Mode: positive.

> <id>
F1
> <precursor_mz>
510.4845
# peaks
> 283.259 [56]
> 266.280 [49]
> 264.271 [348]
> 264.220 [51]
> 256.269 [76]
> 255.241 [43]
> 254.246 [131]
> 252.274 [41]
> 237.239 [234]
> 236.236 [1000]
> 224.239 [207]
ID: A weak lead: Cer 32:1;O2, C32H63NO3, [M+H]+. This scan alone may not settle the call. Elutes at 538 s.

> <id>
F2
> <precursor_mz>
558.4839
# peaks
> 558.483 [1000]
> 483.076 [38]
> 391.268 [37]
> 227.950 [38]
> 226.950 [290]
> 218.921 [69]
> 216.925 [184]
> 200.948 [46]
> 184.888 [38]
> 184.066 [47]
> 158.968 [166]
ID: Tentative composition C36H64NO3+. This scan alone may not settle the call. Elutes at 540 s.

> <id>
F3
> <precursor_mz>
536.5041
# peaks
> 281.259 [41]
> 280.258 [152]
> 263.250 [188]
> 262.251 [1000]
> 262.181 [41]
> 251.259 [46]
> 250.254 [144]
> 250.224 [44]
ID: A weak lead: Cer 34:2;O2, C34H65NO3, [M+H]+. Elutes at 541 s.

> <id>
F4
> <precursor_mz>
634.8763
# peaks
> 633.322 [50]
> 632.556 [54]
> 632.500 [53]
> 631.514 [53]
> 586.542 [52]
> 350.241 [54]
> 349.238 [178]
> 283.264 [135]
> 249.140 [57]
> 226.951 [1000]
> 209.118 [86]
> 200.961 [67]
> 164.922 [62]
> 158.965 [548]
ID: Likely inorganic or metal-containing ion. This scan alone may not settle the call. Elutes at 557 s.

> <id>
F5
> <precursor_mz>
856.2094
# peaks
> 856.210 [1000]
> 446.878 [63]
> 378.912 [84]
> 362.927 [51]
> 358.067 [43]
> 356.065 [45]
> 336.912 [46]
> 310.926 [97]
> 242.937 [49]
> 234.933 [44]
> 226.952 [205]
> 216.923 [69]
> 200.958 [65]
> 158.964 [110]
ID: Tentative composition C42H40NaO18+. What was isolated is the M+1 isotope of that ion. Elutes at 559 s.

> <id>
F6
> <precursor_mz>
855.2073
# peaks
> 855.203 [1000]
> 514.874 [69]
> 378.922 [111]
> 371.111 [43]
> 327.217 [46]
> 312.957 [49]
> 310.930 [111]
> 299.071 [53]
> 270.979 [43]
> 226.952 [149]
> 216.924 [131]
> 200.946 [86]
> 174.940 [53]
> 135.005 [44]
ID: Tentative composition C42H40NaO18+. This scan alone may not settle the call. Elutes at 560 s.

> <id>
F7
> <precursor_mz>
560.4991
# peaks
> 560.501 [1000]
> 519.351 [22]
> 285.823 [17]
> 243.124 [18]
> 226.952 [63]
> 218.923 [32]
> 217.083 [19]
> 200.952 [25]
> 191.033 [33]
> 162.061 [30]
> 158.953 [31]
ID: Likely inorganic or metal-containing ion. This scan alone may not settle the call. Elutes at 561 s.

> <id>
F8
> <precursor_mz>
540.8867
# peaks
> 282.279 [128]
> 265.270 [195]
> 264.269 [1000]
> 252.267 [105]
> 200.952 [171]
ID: Likely inorganic or metal-containing ion. This scan alone may not settle the call. Elutes at 562 s.

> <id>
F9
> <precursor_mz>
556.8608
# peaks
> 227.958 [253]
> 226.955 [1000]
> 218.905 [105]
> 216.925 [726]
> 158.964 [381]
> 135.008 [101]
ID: Likely inorganic or metal-containing ion. Elutes at 567 s.

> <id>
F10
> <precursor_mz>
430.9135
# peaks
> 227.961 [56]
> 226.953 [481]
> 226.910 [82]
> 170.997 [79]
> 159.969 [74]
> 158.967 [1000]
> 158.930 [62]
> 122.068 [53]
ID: Reads as salt cluster ion (C6O6F9Na4+). Elutes at 573 s.

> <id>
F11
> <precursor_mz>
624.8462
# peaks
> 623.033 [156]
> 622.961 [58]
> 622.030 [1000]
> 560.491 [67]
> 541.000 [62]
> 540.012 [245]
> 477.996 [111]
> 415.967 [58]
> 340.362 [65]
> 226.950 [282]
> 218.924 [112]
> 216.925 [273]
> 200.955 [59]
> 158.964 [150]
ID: Likely inorganic or metal-containing ion. This scan alone may not settle the call. Elutes at 574 s.

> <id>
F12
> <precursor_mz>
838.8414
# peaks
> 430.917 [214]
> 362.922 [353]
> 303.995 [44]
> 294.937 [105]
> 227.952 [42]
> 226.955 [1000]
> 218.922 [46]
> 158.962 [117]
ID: Reads as salt cluster ion (C12H8O20F6Na11+). Elutes at 580 s.

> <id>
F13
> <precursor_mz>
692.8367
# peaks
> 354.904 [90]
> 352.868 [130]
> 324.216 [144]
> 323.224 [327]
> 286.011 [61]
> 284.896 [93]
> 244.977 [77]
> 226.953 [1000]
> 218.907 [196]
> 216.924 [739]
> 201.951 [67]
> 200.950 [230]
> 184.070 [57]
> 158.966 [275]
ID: Likely inorganic or metal-containing ion. Elutes at 584 s.

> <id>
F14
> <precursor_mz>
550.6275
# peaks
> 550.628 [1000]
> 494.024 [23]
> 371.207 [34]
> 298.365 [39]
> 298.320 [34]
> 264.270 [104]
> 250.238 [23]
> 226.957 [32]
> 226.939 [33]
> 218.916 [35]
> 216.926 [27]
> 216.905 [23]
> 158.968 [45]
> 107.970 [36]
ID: Tentative composition C38H80N+. Elutes at 585 s.

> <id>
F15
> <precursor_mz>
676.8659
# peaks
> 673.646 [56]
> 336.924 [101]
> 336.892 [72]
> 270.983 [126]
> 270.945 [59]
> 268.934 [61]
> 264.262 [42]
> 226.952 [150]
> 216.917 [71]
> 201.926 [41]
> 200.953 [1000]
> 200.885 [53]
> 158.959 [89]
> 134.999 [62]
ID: Likely inorganic or metal-containing ion. Elutes at 587 s.

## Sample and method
Source given for the study: animalia
Acquired on: maXis
Preparation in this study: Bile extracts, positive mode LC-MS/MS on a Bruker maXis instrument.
Method: positive mode LC-MS/MS, maXis
Material: bile
Data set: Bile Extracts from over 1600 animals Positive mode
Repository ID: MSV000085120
